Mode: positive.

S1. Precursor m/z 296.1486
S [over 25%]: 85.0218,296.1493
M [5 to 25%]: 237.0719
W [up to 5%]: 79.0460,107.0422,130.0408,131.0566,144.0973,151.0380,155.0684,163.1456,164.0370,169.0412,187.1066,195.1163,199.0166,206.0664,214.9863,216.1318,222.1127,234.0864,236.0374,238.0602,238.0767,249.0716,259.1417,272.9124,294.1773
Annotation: Ion formula probably C15H22NO5+. This scan alone may not settle the call. It comes off at 1.7 min.

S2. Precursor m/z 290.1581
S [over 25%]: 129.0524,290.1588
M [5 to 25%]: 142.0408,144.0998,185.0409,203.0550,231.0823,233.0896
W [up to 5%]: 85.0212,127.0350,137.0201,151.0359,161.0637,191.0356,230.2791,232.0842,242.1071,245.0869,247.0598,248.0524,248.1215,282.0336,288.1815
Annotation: The ion is C13H24NO6+. This scan alone may not settle the call. It comes off at 1.7 min.

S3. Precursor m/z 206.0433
S [over 25%]: 178.0477 [C9H8NO3+ (CO lost)],206.0418 [C10H8NO4+ (precursor)]
M [5 to 25%]: 143.0660,151.0354,160.0295,171.0632,188.0712,189.0890
W [up to 5%]: 95.0791,144.0469,152.9597,177.9864,178.0187
Annotation: Ion C10H8NO4+, likely [M+H]+ of C10H7NO4; structure open. This scan alone may not settle the call. (p = 0.91). It comes off at 1.7 min.
Chance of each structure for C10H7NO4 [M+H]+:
0.35 xanthurenic acid, O=C(O)c1cc(O)c2cccc(O)c2n1
0.65 other

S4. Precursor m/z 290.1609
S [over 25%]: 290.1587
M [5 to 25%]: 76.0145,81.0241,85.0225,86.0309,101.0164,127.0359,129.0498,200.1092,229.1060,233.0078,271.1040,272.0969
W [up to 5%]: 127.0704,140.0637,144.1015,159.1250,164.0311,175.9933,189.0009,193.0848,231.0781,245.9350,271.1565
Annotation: Ion formula probably C13H24NO6+. This scan alone may not settle the call. It comes off at 1.8 min.

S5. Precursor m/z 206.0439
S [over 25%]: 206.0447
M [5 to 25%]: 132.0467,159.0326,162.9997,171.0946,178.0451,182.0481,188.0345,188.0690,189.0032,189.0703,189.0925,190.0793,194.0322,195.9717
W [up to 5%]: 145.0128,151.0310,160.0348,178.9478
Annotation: The ion is C10H8NO4+. This scan alone may not settle the call. It comes off at 1.8 min.

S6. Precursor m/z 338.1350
S [over 25%]: 120.0765 [C3H10N3O2+],166.0831,173.0490,223.1040,274.1198 [C14H16N3O3+ (CH2O2 + H2O lost)]
M [5 to 25%]: 100.0282,120.0596,121.0797,127.0460,128.0478 [C9H6N+],132.0060,133.1008 [C10H13+],146.0519,147.0262,147.0725,155.0414,162.0117,167.0786,175.0664,177.0962,181.0797 [C5H13N2O5+],188.0100,204.1111 [C11H14N3O+],207.1146,232.0972 [C13H14NO3+],241.0303,253.0900,257.0357,259.0530,275.1192,297.0319,317.0524,318.0600,320.1223 [C15H18N3O5+ (H2O lost)],324.1594,336.1173
Annotation: Ion formula probably C15H20N3O6+. (p = 0.66). It comes off at 1.9 min.
Chance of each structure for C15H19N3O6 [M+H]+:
0.32 Asp-Gly-Phe, NC(CC(=O)O)C(=O)NCC(=O)NC(Cc1ccccc1)C(=O)O
0.06 Gly-Asp-Phe, NCC(=O)NC(CC(=O)O)C(=O)NC(Cc1ccccc1)C(=O)O
0.62 other

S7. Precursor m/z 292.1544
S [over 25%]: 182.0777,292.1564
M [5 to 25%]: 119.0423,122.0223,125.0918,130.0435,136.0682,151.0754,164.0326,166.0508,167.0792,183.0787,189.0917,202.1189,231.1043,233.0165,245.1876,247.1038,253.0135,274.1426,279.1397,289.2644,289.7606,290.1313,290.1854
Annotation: Mass differences fit H2O to 274.1426. It comes off at 1.9 min.

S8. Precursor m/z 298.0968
S [over 25%]: 136.0575
M [5 to 25%]: 298.0949 [C11H16N5O3S+ (precursor)]
W [up to 5%]: 103.0165,115.0344,136.0166,144.0996,153.9792,163.0424 [C6H11O3S+],167.0570,176.9981,238.0203,275.0959,278.1009,281.1136,281.9740
Annotation: [M+H]+ of C11H15N5O3S; a weak lead is 5'-methylthioadenosine, CSCC1OC(n2cnc3c(N)ncnc32)C(O)C1O or something close to it. (p = 0.56). It comes off at 1.9 min.
Chance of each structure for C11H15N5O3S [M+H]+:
0.26 5'-methylthioadenosine, CSCC1OC(n2cnc3c(N)ncnc32)C(O)C1O
0.12 CSC1C(O)C(CO)OC1n1cnc2c(N)ncnc21
0.04 CC1(n2cnc3c(N)ncnc32)OC(CO)C(O)C1S
0.58 other

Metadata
Organism: Homo sapiens
Mass spectrometer: maXis
Sample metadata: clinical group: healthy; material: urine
Dataset: DrugMetabolism
